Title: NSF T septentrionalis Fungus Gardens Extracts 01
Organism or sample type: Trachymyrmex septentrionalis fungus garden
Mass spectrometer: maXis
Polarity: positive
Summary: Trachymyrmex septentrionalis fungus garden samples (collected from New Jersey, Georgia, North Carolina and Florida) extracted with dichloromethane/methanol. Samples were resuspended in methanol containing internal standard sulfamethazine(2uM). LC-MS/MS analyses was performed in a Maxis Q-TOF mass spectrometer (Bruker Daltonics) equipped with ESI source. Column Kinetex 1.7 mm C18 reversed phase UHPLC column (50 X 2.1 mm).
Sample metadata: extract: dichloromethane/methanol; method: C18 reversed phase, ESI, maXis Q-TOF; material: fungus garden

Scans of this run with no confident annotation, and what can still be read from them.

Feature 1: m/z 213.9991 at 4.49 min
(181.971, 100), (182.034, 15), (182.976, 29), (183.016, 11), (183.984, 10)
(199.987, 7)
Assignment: Likely inorganic or metal-containing ion. A better scan would help confirm this.

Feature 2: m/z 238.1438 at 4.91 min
(178.123, 100) (C11H16NO+), (179.125, 17), (238.145, 14) (C13H20NO3+ (precursor))
Assignment: C13H20NO3+; most likely C13H19NO3 as [M+H]+. No structure assigned. A better scan would help confirm this.

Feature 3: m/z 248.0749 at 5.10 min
(173.031, 14), (174.039, 30), (175.044, 7), (177.036, 6) (C10H9OS+), (187.045, 7)
(188.052, 18) (C11H10NS+), (202.069, 100) (C12H12NS+), (203.073, 35), (204.068, 8), (212.054, 13)
(230.062, 24), (231.064, 5), (238.047, 8), (246.234, 4)
Assignment: C13H14NO2S+; most likely C13H13NO2S as [M+H]+. No structure assigned. A better scan would help confirm this.
Candidates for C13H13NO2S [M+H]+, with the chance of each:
  2-(4-methylquinolin-2-yl)sulfanylpropanoic acid, Cc1cc(SC(C)C(=O)O)nc2ccccc12 18%
  not listed 82%

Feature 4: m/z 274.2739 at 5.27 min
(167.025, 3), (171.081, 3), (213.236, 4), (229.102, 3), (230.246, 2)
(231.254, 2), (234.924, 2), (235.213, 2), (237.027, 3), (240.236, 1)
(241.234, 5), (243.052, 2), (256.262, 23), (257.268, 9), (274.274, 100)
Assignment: Ion formula probably C16H36NO2+.

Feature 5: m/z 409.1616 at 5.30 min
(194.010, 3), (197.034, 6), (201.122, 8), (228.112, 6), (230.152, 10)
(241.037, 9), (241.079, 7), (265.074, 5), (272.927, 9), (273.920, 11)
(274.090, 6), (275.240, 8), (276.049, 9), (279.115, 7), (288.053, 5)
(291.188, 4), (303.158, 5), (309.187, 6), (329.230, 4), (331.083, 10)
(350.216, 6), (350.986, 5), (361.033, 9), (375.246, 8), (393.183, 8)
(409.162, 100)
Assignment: Ion formula probably C22H26NaO6+. A better scan would help confirm this.

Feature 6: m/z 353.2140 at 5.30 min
(175.146, 4), (185.173, 4), (193.126, 13) (C9H21O2S+), (201.170, 6), (221.056, 5)
(221.160, 5), (227.016, 6), (231.209, 20) (C17H27+), (253.197, 6), (257.226, 45) (C19H29+)
(258.240, 6), (270.085, 4), (270.938, 4), (293.049, 7), (303.226, 4)
(304.243, 5), (307.209, 100) (C19H31OS+), (308.211, 23), (309.221, 5), (313.132, 6)
(317.119, 6), (323.193, 4), (328.165, 5), (333.206, 5)
Assignment: C20H33O3S+; most likely C20H32O3S as [M+H]+. No structure assigned.
Candidates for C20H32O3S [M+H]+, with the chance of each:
  2-(3,5-ditert-butyl-4-hydroxyphenyl)sulfanylhexanoic acid, CCCCC(Sc1cc(C(C)(C)C)c(O)c(C(C)(C)C)c1)C(=O)O 38%
  CCCC(C)(Sc1cc(C(C)(C)C)c(O)c(C(C)(C)C)c1)C(=O)O 3%
  not listed 59%

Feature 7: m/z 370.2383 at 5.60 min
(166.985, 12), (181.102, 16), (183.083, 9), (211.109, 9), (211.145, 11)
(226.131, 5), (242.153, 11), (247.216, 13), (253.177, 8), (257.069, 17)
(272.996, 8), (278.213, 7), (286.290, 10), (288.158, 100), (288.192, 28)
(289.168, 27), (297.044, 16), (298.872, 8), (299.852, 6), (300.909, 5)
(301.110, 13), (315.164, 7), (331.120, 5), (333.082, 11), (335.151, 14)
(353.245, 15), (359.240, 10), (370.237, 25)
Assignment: Ion formula probably C23H32NO3+. A better scan would help confirm this.

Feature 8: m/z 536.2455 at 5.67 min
(185.126, 8), (186.121, 8), (214.166, 30), (227.041, 10), (234.181, 8)
(236.143, 17) (C17H18N+), (239.143, 6) (C17H19O+), (249.149, 6) (C15H21O3+), (269.018, 6), (269.142, 7)
(296.157, 12), (296.180, 11), (302.119, 7), (320.122, 9), (325.948, 9)
(333.158, 6), (337.140, 12), (340.072, 5), (342.155, 5) (C16H24NO7+), (361.039, 7)
(362.142, 5) (C13H25NNaO9+), (374.990, 6), (376.016, 7), (381.172, 6) (C14H30NaO10+), (391.069, 7)
(396.025, 6), (416.207, 30) (C23H30NO6+), (423.051, 8), (436.186, 7), (440.219, 5)
(452.158, 10), (476.225, 100) (C23H35NNaO8+), (476.378, 6), (477.222, 25), (501.963, 6)
(536.252, 39) (C25H39NNaO10+ (precursor))
Assignment: Ion formula probably C25H39NNaO10+. A better scan would help confirm this.

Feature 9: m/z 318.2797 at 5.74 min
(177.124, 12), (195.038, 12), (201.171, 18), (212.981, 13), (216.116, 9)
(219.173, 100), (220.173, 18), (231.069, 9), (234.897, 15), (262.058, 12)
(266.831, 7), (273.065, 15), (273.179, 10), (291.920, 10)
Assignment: Ion formula probably C21H36NO+. Much of the strong signal is not assigned to this ion.

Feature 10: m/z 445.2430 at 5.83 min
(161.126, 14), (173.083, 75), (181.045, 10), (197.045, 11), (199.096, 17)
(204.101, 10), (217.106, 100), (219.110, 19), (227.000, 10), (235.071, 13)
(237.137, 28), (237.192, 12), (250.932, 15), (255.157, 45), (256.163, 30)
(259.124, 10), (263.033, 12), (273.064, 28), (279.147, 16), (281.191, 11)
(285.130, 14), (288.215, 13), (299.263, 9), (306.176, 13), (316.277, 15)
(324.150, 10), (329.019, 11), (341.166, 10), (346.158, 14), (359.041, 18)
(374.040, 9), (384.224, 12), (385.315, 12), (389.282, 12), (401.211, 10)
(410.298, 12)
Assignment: Ion formula probably C22H37O9+. Another ion of the same compound would help confirm this. Much of the strong signal is not assigned to this ion.

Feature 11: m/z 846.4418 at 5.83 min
(281.137, 25) (C15H21O5+), (415.212, 43) (C24H31O6+), (416.215, 16), (437.194, 100) (C26H29O6+), (438.198, 7)
(694.026, 4), (808.005, 37)
Assignment: Ion formula probably C48H64NO12+. Another ion of the same compound would help confirm this.

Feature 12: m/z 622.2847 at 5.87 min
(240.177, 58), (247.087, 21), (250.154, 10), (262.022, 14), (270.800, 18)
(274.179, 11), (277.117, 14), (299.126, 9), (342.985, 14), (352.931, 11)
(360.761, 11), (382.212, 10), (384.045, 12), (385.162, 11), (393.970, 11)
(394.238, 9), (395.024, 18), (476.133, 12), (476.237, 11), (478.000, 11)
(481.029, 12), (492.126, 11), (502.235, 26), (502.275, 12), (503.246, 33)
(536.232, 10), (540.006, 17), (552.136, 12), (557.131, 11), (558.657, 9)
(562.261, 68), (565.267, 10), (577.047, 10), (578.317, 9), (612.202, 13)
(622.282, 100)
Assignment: Ion formula probably C29H45NNaO12+. A better scan would help confirm this.

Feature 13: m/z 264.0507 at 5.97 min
(167.994, 100) (C7H6NS2+), (168.997, 17), (169.990, 23), (183.151, 9), (201.889, 17)
(202.069, 12), (210.050, 6), (212.058, 4), (224.123, 6), (247.083, 7)
(250.117, 7)
Assignment: Ion formula probably C13H14NOS2+. A better scan would help confirm this.
Candidates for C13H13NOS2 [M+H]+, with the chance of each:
  2-(1,3-benzothiazol-2-ylsulfanyl)cyclohexan-1-one, O=C1CCCCC1Sc1nc2ccccc2s1 29%
  not listed 71%

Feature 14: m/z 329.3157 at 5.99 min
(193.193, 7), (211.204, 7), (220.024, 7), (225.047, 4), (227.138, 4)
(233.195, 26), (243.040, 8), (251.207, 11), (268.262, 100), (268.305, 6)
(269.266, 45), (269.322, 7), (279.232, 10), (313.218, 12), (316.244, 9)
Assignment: Ion formula C19H41N2O2+; adduct and structure open. A better scan would help confirm this. Much of the strong signal is not assigned to this ion.

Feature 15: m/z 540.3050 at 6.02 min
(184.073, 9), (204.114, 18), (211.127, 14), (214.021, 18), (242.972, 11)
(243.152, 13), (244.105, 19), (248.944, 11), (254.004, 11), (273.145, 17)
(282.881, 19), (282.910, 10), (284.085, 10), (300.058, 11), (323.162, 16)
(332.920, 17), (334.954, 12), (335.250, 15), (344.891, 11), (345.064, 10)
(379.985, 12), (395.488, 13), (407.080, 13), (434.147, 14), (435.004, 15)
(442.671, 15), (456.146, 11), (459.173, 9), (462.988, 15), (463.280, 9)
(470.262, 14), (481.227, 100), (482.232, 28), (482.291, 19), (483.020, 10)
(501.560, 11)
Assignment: Ion formula probably C26H48NNaO7P+. Much of the strong signal is not assigned to this ion.

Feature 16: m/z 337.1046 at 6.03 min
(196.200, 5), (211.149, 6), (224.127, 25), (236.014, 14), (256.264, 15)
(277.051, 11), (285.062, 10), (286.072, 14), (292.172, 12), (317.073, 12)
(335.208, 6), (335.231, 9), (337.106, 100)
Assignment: Ion formula probably C18H18NaO5+. Another ion of the same compound would help confirm this.
